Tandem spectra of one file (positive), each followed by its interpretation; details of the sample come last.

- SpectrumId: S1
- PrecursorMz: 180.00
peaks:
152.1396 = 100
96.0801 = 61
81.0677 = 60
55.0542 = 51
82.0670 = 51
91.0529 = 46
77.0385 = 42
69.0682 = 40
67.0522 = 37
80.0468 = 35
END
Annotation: Reads as inorganic or metal-containing ion. This scan alone may not settle the call. (p = 0.78). Elutes at 10.9 min.

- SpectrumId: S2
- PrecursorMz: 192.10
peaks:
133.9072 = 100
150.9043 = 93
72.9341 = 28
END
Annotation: Reads as inorganic or metal-containing ion. This scan alone may not settle the call. (p = 0.78). Elutes at 10.9 min.

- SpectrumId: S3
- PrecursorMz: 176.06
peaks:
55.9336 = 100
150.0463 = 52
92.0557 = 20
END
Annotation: Reads as inorganic or metal-containing ion. This scan alone may not settle the call. (p = 0.78). Elutes at 10.9 min.

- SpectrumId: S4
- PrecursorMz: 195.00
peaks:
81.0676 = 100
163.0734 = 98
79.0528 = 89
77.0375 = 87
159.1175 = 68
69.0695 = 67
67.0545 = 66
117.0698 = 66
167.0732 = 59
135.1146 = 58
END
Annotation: No formula scored well. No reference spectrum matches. Elutes at 10.9 min.

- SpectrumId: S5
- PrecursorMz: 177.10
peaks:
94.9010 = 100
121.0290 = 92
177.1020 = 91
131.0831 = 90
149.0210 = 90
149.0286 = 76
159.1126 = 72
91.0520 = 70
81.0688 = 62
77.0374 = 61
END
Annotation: Reads as inorganic or metal-containing ion. This scan alone may not settle the call. (p = 0.78). Elutes at 10.9 min.

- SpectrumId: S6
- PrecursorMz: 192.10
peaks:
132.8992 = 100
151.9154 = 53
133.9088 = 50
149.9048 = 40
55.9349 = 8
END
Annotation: Reads as inorganic or metal-containing ion. This scan alone may not settle the call. (p = 0.78). Elutes at 10.8 min.

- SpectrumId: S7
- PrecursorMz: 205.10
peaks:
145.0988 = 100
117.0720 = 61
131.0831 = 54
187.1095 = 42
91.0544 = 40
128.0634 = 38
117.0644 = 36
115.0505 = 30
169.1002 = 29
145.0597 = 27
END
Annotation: Reads as inorganic or metal-containing ion. This scan alone may not settle the call. (p = 0.78). Elutes at 10.8 min.

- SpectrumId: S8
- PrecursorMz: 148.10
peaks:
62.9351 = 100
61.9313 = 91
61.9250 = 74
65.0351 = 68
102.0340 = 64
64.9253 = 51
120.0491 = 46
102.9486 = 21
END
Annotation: Reads as inorganic or metal-containing ion. This scan alone may not settle the call. (p = 0.78). Elutes at 10.8 min.

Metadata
Organism: Mus musculus
Acquired on: ABI Sciex 5600 TripleTOF
Preparation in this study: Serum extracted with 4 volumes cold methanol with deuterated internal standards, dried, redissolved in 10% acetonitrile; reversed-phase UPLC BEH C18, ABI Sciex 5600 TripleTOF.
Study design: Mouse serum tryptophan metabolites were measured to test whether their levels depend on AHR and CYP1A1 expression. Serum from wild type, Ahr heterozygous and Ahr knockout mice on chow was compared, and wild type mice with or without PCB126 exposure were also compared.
Treatment: none (chow diet)
Material: serum
Genotype: wild type
Sample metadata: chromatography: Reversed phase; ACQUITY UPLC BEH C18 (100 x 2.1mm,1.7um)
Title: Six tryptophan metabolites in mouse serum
